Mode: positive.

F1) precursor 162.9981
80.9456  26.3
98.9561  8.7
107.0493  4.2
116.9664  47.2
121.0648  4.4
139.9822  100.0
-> Likely inorganic or metal-containing ion. (p = 0.80). Elutes at 2.9 min.

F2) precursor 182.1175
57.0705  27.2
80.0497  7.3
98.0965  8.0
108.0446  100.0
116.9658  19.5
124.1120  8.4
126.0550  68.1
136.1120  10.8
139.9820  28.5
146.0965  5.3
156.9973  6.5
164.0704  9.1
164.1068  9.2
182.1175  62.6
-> Likely formula C10H15NO2 ([M+H]+, ion C10H16NO2+). (p = 0.86). Elutes at 2.9 min.
Candidates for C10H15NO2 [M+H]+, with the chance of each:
Phlebopine A, CC(C)Cn1c(C=O)ccc1CO: 14%
CC(C)(C)n1c(C=O)ccc1CO (in silico): 3%
other: 83%
Assigned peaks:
57.0705 C4H9+
80.0497 C5H6N+
98.0965 C6H12N+
108.0446 C6H6NO+
124.1120 C8H14N+
126.0550 C6H8NO2+
136.1120 C9H14N+
146.0965 C10H12N+
164.1068 C10H14NO+
182.1175 C10H16NO2+ (precursor)

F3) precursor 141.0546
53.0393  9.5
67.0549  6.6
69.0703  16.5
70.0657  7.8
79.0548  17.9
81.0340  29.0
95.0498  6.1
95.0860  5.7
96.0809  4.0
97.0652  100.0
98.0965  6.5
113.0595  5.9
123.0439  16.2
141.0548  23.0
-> [M+H]+ of C7H8O3; best candidate, uncertain: 2,5-dimethylfuran-3-carboxylic acid, Cc1cc(C(=O)O)c(C)o1. (p = 0.53). Elutes at 2.9 min.
Candidates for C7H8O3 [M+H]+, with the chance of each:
2,5-dimethylfuran-3-carboxylic acid, Cc1cc(C(=O)O)c(C)o1: 53%
1-(2-hydroxy-5-methylfuran-3-yl)ethanone, CC(=O)c1cc(C)oc1O: 6%
other: 41%
Assigned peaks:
53.0393 C4H5+
67.0549 C5H7+
69.0703 C5H9+
79.0548 C6H7+
81.0340 C5H5O+
95.0498 C6H7O+
97.0652 C6H9O+
113.0595 C6H9O2+
123.0439 C7H7O2+
141.0548 C7H9O3+ (precursor)

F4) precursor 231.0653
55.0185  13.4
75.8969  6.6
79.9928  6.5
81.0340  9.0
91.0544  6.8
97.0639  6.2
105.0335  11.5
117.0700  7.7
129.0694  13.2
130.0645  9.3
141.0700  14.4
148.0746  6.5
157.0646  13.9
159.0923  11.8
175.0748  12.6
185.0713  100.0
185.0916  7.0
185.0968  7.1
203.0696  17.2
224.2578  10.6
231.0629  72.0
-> Neutral losses: CO to 203.0696, C2H2O3 to 157.0646. Fragments with one fitting formula: 157.0646 C11H9O+, 141.0700 C11H9+, 117.0700 C9H9+, 91.0544 C7H7+, 81.0340 C5H5O+. Elutes at 2.9 min.

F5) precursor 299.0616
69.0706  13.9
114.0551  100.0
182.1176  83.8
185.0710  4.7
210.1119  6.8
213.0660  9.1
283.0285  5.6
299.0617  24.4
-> Tentative composition C12H16N2O3PS+. This scan alone may not settle the call. Elutes at 2.9 min.

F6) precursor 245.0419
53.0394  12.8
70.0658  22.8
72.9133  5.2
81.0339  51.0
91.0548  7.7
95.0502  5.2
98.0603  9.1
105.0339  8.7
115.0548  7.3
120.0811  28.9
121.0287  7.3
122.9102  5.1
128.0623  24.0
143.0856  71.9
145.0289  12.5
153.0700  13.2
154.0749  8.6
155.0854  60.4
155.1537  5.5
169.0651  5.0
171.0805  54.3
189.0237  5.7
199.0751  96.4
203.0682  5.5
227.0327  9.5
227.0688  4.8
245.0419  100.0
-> Fragments with one fitting formula: 115.0548 C9H7+, 98.0603 C5H8NO+, 91.0548 C7H7+, 81.0339 C5H5O+. Elutes at 2.9 min.

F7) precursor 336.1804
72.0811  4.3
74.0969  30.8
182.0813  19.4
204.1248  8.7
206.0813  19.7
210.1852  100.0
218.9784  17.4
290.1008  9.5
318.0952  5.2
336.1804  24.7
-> Candidate ion formulas, none certain: C18H26NO5+ 0.80. If C18H26NO5+: assigned ions: 206.0813 C11H12NO3+, 182.0813 C9H12NO3+, 74.0969 C4H12N+, 72.0811 C4H10N+. Elutes at 3.0 min.

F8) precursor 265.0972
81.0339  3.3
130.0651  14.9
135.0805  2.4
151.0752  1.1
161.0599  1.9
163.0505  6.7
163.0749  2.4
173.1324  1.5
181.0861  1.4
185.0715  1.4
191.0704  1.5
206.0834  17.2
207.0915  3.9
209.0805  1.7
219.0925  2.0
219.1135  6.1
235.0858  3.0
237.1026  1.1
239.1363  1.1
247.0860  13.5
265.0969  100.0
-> Likely formula C16H12N2O2 ([M+H]+, ion C16H13N2O2+). (p = 0.80). Elutes at 3.0 min.
Candidates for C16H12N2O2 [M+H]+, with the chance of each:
Perlolyrine, OCc1ccc(-c2nccc3c2[nH]c2ccccc23)o1: 34%
[2-(9H-pyrido[3,4-b]indol-1-yl)furan-3-yl]methanol, OCc1ccoc1-c1nccc2c1[nH]c1ccccc12: 5%
other: 61%
Assigned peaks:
81.0339 C5H5O+
130.0651 C9H8N+
161.0599 C10H9O2+
163.0505 C8H7N2O2+
185.0715 C11H9N2O+
206.0834 C14H10N2+•
207.0915 C14H11N2+
219.0925 C15H11N2+
237.1026 C15H13N2O+
265.0969 C16H13N2O2+ (precursor)

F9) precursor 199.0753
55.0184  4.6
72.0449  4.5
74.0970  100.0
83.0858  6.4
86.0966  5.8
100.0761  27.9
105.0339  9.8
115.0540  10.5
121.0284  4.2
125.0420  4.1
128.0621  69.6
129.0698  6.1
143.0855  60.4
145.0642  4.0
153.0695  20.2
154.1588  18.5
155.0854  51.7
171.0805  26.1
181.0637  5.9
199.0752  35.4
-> Tentative composition C13H11O2+. (p = 0.89). Elutes at 3.0 min.
Assigned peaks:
55.0184 C3H3O+
105.0339 C7H5O+
115.0540 C9H7+
121.0284 C7H5O2+
128.0621 C10H8+•
129.0698 C10H9+
143.0855 C11H11+
145.0642 C10H9O+
153.0695 C12H9+
155.0854 C12H11+
171.0805 C12H11O+
199.0752 C13H11O2+ (precursor)

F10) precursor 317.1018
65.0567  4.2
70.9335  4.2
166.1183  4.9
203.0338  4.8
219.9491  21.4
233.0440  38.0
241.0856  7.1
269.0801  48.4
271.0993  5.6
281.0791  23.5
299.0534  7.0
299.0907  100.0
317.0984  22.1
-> Likely formula C17H16O6 ([M+H]+, ion C17H17O6+). Elutes at 3.0 min.

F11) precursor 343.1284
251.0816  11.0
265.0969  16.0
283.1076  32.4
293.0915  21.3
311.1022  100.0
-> Likely formula C18H18N2O5 ([M+H]+, ion C18H19N2O5+). (p = 0.89). Elutes at 3.0 min.
Assigned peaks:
251.0816 C15H11N2O2+
265.0969 C16H13N2O2+
283.1076 C16H15N2O3+
311.1022 C17H15N2O4+

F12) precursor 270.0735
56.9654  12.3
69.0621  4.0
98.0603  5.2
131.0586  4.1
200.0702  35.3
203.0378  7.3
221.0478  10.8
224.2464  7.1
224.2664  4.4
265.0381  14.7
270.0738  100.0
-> Tentative composition C13H13NNaO4+. This ion alone may not settle the call. Elutes at 3.0 min.

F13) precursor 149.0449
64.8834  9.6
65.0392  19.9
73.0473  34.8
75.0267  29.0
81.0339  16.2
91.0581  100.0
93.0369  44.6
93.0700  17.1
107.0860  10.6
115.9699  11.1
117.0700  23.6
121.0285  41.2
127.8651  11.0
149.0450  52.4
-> Fragments with one fitting formula: 81.0339 C5H5O+. Elutes at 3.0 min.

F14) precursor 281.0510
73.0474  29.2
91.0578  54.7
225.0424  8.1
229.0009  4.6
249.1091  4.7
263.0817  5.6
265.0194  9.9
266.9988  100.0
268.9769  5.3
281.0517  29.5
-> Likely siloxane background ion. (p = 0.95). Elutes at 3.1 min.

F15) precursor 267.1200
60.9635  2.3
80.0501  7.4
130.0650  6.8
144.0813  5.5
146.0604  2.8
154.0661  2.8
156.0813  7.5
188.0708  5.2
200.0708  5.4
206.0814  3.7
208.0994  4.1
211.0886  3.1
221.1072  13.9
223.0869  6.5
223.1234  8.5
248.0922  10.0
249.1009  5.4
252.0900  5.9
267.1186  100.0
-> Probably not a sample metabolite as such: calcium adduct ion, CaC12H23N2S+. (p = 0.52). Elutes at 3.1 min.

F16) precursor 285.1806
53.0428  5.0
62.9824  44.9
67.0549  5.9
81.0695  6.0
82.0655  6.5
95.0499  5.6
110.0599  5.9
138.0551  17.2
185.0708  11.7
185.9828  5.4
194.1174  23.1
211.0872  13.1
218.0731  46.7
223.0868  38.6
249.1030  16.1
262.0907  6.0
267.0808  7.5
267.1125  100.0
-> Neutral losses: C3H9NO2 to 194.1174. Fragments with one fitting formula: 138.0551 C7H8NO2+, 110.0599 C6H8NO+, 82.0655 C5H8N+. Elutes at 3.1 min.

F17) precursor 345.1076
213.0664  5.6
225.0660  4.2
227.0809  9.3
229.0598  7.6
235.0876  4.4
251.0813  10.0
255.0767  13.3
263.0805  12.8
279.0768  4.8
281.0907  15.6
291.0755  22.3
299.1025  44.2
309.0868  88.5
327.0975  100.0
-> Likely formula C17H16N2O6 ([M+H]+, ion C17H17N2O6+). (p = 0.80). Elutes at 3.1 min.
Candidates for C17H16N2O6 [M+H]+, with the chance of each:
O=C(O)c1cc2c([nH]c3ccccc32)c(C(=O)CC(O)C(O)CO)n1 (in silico): 11%
O=Cc1cc2c([nH]c3ccccc32)c(C(=O)C(O)C(O)C(O)CO)n1 (in silico): 3%
other: 86%
Assigned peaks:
213.0664 C12H9N2O2+
225.0660 C13H9N2O2+
227.0809 C13H11N2O2+
235.0876 C15H11N2O+
251.0813 C15H11N2O2+
255.0767 C14H11N2O3+
279.0768 C16H11N2O3+
281.0907 C13H15NO6+•
299.1025 C16H15N2O4+
309.0868 C17H13N2O4+
327.0975 C17H15N2O5+

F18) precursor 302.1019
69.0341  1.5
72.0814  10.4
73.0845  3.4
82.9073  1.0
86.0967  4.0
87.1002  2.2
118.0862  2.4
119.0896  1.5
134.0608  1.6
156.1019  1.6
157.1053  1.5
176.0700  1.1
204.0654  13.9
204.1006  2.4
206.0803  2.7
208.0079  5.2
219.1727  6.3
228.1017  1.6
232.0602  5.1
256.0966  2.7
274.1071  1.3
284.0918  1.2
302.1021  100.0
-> Tentative composition C16H16NO5+. This ion alone may not settle the call. (p = 0.83). Elutes at 3.1 min.
Assigned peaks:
69.0341 C4H5O+
72.0814 C4H10N+
134.0608 C8H8NO+
176.0700 C10H10NO2+
204.0654 C11H10NO3+
228.1017 C14H14NO2+
232.0602 C12H10NO4+
256.0966 C15H14NO3+
274.1071 C15H16NO4+
284.0918 C16H14NO4+
302.1021 C16H16NO5+ (precursor)

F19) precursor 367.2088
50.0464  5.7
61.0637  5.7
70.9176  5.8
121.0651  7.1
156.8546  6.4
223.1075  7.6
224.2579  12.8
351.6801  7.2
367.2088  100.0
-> Tentative composition C18H32NaO6+. This scan alone may not settle the call. Elutes at 3.1 min.

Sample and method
Listed for the study as a whole: Botrytis cinerea, Bacillus subtilis
Mass spectrometer: Q Exactive HF
Run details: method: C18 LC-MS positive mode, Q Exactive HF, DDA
Dataset: Botrytis-Bacillus - Interaction
Tags: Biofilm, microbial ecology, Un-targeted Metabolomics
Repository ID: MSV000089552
